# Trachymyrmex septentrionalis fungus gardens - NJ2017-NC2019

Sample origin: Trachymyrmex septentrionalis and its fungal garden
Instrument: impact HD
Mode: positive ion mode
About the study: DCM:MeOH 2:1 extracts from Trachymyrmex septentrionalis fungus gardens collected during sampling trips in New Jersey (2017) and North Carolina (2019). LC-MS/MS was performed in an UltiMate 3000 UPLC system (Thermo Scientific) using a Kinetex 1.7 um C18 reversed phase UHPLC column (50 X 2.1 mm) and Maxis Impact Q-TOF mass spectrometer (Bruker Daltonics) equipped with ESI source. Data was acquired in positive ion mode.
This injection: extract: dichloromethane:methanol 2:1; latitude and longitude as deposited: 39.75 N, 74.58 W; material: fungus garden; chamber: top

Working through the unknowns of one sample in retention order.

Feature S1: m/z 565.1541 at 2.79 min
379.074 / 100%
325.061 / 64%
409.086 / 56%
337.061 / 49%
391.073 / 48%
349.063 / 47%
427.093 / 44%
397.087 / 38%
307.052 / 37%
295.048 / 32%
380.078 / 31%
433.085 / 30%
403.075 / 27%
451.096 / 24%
No confident match or formula.

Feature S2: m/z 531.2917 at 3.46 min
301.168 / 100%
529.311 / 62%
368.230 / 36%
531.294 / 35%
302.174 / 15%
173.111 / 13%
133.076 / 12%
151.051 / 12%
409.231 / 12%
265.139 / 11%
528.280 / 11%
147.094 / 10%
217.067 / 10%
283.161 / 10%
Fragments with one fitting formula: 133.076 C8H9N2+.

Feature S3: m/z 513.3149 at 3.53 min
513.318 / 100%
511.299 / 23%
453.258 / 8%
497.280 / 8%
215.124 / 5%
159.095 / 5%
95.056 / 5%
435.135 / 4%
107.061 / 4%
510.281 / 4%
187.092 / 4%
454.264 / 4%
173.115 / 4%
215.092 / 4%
Fragments with one fitting formula: 107.061 C6H7N2+.

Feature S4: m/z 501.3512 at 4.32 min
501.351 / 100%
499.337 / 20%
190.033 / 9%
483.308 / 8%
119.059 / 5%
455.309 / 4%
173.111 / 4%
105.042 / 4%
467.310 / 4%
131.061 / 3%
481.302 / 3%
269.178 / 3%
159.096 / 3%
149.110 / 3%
Neutral losses: C2H6O to 455.309.

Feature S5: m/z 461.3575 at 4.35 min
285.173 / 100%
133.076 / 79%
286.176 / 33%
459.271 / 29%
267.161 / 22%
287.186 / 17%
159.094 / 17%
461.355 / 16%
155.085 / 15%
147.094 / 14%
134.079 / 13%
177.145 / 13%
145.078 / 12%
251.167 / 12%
Fragments with one fitting formula: 133.076 C8H9N2+.

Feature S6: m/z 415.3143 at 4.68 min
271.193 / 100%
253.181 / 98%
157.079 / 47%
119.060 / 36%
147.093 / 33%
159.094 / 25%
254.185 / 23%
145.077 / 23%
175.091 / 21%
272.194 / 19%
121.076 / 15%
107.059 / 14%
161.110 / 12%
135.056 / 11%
Fragments with one fitting formula: 121.076 C7H9N2+.

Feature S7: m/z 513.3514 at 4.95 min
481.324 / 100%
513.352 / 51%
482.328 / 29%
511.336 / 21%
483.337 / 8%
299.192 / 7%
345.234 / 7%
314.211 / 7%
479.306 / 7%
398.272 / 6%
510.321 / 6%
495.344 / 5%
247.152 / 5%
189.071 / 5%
Ranked ion formulas (unconfirmed): C31H49N2O2S+, score 0.10. Neutral losses: CH4O to 481.324.

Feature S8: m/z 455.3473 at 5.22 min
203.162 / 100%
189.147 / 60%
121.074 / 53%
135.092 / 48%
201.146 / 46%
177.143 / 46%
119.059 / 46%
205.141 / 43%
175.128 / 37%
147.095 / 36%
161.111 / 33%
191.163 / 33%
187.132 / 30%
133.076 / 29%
Fragments with one fitting formula: 135.092 C8H11N2+, 133.076 C8H9N2+.
